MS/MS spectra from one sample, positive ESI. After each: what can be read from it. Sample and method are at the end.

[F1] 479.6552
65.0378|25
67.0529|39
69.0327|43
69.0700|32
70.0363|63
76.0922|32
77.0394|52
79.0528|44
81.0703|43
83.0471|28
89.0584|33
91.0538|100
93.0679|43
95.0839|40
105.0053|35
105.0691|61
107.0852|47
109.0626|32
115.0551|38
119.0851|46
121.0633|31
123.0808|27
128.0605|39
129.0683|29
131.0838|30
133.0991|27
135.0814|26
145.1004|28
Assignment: Low-mass fragments fit 123.0808 C8H11O+, 107.0852 C8H11+, 81.0703 C6H9+, 69.0700 C5H9+. It comes off at 6.3 min.

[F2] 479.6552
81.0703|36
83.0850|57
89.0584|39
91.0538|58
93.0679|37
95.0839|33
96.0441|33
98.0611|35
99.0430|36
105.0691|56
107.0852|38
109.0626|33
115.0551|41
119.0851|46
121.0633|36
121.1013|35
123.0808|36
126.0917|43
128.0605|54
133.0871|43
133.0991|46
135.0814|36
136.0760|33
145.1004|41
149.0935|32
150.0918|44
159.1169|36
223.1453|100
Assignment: Low-mass fragments fit 159.1169 C12H15+, 150.0918 C9H12NO+, 136.0760 C8H10NO+, 126.0917 C7H12NO+, 123.0808 C8H11O+, 121.1013 C9H13+, 107.0852 C8H11+, 96.0441 C5H6NO+, 81.0703 C6H9+. Possible markers: 136.0760 (tyrosine immonium). It comes off at 6.2 min.

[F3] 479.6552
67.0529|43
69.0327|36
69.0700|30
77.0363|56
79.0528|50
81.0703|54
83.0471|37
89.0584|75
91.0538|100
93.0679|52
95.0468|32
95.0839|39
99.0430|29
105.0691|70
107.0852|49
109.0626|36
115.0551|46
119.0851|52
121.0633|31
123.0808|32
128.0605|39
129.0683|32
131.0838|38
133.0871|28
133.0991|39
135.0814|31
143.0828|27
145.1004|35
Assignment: Low-mass fragments fit 123.0808 C8H11O+, 107.0852 C8H11+, 81.0703 C6H9+, 69.0700 C5H9+. It comes off at 6.3 min.

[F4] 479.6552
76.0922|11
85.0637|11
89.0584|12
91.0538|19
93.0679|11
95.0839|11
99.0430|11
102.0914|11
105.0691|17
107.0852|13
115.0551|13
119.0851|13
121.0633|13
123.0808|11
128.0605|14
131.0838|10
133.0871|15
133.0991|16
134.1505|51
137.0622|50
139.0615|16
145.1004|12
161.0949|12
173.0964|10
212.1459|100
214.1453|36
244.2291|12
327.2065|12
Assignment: Low-mass fragments fit 139.0615 C5H7N4O+, 123.0808 C8H11O+, 107.0852 C8H11+, 102.0914 C5H12NO+. It comes off at 6.3 min.

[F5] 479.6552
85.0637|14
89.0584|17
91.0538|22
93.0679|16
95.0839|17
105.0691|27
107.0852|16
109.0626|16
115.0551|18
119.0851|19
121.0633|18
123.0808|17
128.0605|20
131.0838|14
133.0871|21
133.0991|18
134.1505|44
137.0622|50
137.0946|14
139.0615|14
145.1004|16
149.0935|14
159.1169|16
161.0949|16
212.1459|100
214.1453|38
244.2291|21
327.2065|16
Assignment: Low-mass fragments fit 159.1169 C12H15+, 139.0615 C5H7N4O+, 123.0808 C8H11O+, 107.0852 C8H11+. It comes off at 6.3 min.

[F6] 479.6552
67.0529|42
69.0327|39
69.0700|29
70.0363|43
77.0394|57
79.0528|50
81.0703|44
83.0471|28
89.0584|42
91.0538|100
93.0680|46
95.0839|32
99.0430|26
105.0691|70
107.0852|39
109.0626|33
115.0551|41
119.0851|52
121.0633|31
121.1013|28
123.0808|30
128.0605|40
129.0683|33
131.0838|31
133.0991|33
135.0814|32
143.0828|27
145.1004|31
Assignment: Low-mass fragments fit 123.0808 C8H11O+, 121.1013 C9H13+, 107.0852 C8H11+, 81.0703 C6H9+, 69.0700 C5H9+. It comes off at 6.3 min.

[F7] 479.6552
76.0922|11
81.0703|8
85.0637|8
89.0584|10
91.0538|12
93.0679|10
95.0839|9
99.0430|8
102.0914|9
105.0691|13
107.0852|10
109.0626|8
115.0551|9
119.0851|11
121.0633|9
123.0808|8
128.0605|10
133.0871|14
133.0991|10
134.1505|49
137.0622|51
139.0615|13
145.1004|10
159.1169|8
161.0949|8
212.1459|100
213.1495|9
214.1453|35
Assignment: Low-mass fragments fit 159.1169 C12H15+, 139.0615 C5H7N4O+, 123.0808 C8H11O+, 107.0852 C8H11+, 102.0914 C5H12NO+, 81.0703 C6H9+. It comes off at 6.3 min.

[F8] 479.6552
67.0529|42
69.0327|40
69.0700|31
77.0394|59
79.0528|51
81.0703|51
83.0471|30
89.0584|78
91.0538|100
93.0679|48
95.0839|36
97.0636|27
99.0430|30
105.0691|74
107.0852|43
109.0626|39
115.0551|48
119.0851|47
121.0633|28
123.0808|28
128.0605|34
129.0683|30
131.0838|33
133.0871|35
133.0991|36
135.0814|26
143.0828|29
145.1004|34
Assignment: Low-mass fragments fit 123.0808 C8H11O+, 107.0852 C8H11+, 81.0703 C6H9+, 69.0700 C5H9+. It comes off at 6.2 min.

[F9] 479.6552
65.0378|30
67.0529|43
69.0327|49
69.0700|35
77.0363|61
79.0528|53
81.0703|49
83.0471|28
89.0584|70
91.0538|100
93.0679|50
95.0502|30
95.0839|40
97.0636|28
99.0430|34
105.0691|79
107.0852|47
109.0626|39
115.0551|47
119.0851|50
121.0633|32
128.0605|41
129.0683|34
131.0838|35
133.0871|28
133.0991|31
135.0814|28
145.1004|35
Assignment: Low-mass fragments fit 107.0852 C8H11+, 81.0703 C6H9+, 69.0700 C5H9+. It comes off at 6.2 min.

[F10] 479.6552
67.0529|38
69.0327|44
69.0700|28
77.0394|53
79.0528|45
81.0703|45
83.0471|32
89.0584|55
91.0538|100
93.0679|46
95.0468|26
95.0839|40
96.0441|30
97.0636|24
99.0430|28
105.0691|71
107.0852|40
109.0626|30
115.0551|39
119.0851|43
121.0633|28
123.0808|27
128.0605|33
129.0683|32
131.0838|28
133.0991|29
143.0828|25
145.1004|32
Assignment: Low-mass fragments fit 123.0808 C8H11O+, 107.0852 C8H11+, 96.0441 C5H6NO+, 81.0703 C6H9+, 69.0700 C5H9+. It comes off at 6.2 min.

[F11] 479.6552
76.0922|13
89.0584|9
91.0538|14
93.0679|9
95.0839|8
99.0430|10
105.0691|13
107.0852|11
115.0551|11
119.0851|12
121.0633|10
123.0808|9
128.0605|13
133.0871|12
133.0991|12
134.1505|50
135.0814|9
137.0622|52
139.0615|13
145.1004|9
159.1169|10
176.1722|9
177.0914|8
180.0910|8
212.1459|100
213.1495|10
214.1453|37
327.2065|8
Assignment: Low-mass fragments fit 159.1169 C12H15+, 139.0615 C5H7N4O+, 123.0808 C8H11O+, 107.0852 C8H11+. It comes off at 6.3 min.

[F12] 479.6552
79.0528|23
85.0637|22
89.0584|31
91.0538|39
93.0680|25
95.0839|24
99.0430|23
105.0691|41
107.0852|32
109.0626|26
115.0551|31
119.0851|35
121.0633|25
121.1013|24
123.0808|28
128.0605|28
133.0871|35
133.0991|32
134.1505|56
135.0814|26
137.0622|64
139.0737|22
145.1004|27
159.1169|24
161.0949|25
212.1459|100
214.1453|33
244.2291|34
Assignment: Low-mass fragments fit 159.1169 C12H15+, 123.0808 C8H11O+, 121.1013 C9H13+, 107.0852 C8H11+. It comes off at 6.3 min.

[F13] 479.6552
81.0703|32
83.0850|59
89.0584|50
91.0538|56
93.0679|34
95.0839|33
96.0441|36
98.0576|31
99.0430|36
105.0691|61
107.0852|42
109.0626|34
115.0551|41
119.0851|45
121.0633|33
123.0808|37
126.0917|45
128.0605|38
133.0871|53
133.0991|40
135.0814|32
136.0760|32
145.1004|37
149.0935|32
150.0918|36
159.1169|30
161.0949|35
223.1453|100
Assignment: Low-mass fragments fit 159.1169 C12H15+, 150.0918 C9H12NO+, 136.0760 C8H10NO+, 126.0917 C7H12NO+, 123.0808 C8H11O+, 107.0852 C8H11+, 96.0441 C5H6NO+, 81.0703 C6H9+. Possible markers: 136.0760 (tyrosine immonium). It comes off at 6.2 min.

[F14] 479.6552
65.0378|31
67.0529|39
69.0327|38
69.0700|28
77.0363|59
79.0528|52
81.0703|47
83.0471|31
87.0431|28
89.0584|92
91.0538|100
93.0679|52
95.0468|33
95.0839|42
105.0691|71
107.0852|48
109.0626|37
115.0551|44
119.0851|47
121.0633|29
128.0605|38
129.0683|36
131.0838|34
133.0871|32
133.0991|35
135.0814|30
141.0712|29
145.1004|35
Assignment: Low-mass fragments fit 107.0852 C8H11+, 81.0703 C6H9+, 69.0700 C5H9+. It comes off at 6.3 min.

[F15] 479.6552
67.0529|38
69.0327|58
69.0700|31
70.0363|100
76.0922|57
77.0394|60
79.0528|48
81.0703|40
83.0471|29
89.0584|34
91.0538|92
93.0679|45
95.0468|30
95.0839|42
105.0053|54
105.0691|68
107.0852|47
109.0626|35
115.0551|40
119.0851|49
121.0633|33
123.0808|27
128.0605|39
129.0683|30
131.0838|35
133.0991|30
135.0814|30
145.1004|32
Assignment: Low-mass fragments fit 123.0808 C8H11O+, 107.0852 C8H11+, 81.0703 C6H9+, 69.0700 C5H9+. It comes off at 6.3 min.

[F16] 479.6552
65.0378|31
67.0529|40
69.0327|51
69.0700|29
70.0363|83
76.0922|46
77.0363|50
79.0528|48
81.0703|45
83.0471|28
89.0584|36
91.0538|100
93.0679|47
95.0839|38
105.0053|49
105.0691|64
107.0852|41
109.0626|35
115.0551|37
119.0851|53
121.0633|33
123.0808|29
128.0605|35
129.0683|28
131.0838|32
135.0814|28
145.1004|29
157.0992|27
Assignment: Low-mass fragments fit 123.0808 C8H11O+, 107.0852 C8H11+, 81.0703 C6H9+, 69.0700 C5H9+. It comes off at 6.3 min.

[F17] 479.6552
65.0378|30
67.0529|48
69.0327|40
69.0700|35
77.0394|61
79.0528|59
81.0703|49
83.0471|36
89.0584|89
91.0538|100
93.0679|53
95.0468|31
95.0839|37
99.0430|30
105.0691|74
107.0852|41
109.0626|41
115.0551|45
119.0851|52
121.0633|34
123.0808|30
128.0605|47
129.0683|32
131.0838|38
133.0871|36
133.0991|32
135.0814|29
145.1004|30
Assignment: Low-mass fragments fit 123.0808 C8H11O+, 107.0852 C8H11+, 81.0703 C6H9+, 69.0700 C5H9+. It comes off at 6.3 min.

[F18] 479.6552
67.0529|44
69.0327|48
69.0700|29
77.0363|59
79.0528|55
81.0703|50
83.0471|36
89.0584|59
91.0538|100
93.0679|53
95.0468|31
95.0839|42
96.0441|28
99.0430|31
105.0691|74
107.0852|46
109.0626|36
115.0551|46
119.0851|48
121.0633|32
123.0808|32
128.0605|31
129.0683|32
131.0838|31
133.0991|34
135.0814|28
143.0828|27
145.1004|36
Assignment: Low-mass fragments fit 123.0808 C8H11O+, 107.0852 C8H11+, 96.0441 C5H6NO+, 81.0703 C6H9+, 69.0700 C5H9+. It comes off at 6.2 min.

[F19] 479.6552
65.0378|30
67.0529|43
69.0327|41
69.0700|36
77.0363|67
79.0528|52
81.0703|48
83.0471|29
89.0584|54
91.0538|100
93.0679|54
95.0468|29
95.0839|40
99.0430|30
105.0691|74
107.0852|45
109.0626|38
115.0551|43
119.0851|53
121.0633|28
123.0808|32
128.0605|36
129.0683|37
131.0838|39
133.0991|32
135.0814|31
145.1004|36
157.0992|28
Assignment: Low-mass fragments fit 123.0808 C8H11O+, 107.0852 C8H11+, 81.0703 C6H9+, 69.0700 C5H9+. It comes off at 6.3 min.

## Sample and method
Study organism: Water
Study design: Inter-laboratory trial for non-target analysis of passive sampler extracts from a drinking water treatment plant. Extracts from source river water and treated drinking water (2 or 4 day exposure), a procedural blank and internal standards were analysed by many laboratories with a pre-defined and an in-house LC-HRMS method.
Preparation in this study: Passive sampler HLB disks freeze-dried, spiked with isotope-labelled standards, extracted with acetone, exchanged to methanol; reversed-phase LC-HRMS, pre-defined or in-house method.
Material: river water passive sampler extract
Method: in-house method, reversed-phase LC-HRMS
Tags: Network
MassIVE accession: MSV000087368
